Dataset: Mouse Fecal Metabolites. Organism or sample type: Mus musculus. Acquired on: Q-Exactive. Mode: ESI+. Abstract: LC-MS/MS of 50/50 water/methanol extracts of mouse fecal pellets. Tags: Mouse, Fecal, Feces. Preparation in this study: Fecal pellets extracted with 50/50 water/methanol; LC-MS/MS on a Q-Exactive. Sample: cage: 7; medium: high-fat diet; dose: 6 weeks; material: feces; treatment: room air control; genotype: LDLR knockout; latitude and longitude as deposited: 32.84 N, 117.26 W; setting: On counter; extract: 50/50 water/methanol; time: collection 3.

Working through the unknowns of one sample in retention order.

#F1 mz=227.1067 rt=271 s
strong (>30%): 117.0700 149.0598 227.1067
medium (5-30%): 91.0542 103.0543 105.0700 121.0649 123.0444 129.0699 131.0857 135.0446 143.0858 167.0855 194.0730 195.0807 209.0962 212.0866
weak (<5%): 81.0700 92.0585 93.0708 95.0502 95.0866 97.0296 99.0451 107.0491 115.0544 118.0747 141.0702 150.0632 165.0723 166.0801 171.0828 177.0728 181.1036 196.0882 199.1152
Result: [M+H]+ of C15H14O2; best candidate, uncertain: Pinosylvin methyl ether, COc1cc(O)cc(C=Cc2ccccc2)c1. Likely class: Stilbenes.
Peaks:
  81.0700: C6H9+
  91.0542: C7H7+
  93.0708: C7H9+
  95.0502: C6H7O+
  95.0866: C7H11+
  97.0296: C5H5O2+
  99.0451: C5H7O2+
  103.0543: C8H7+
  105.0700: C8H9+
  107.0491: C7H7O+
  115.0544: C9H7+
  117.0700: C9H9+
  121.0649: C8H9O+
  123.0444: C7H7O2+
  129.0699: C10H9+
  131.0857: C10H11+
  135.0446: C8H7O2+
  141.0702: C11H9+
  143.0858: C11H11+
  149.0598: C9H9O2+
  167.0855: C13H11+
  194.0730: C14H10O+•
  195.0807: C14H11O+
  209.0962: C15H13O+
  227.1067: precursor
Ranked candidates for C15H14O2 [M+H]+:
  Pinosylvin methyl ether, COc1cc(O)cc(C=Cc2ccccc2)c1 (65%)
  C=C1C(OC)=CC(=O)C1C=Cc1ccccc1 (4%)
  5-methoxy-2-[(E)-2-phenylethenyl]phenol, COc1ccc(C=Cc2ccccc2)c(O)c1 (3%)
  not listed (28%)

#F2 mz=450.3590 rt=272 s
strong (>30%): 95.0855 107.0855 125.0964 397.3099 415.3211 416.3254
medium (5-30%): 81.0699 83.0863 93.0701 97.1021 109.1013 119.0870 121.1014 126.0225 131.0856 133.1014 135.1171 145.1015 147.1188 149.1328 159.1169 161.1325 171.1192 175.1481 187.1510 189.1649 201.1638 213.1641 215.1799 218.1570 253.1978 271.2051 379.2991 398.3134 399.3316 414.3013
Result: The ion is C27H48NO4+. A better scan would help confirm this.
Peaks:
  81.0699: C6H9+
  83.0863: C6H11+
  93.0701: C7H9+
  95.0855: C7H11+
  97.1021: C7H13+
  107.0855: C8H11+
  109.1013: C8H13+
  121.1014: C9H13+
  125.0964: C8H13O+
  131.0856: C10H11+
  133.1014: C10H13+
  135.1171: C10H15+
  145.1015: C11H13+
  149.1328: C11H17+
  159.1169: C12H15+
  161.1325: C12H17+
  175.1481: C13H19+
  189.1649: C14H21+
  201.1638: C15H21+
  213.1641: C16H21+
  215.1799: C16H23+
  379.2991: C27H39O+
  397.3099: C27H41O2+
  415.3211: C27H43O3+

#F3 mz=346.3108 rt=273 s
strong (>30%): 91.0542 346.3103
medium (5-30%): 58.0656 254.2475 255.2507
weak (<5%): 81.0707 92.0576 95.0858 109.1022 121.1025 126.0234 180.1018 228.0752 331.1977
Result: [M]+ of C23H40NO; a weak lead is CC(=O)CCCCCCCCCCCC[N+](C)(C)Cc1ccccc1 or something close to it. Likely class: Benzene and substituted derivatives.
Peaks:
  58.0656: C3H8N+
  91.0542: C7H7+
  95.0858: C7H11+
  254.2475: C16H32NO+
  346.3103: precursor
Ranked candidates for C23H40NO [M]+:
  CC(=O)CCCCCCCCCCCC[N+](C)(C)Cc1ccccc1 (69%)
  not listed (31%)
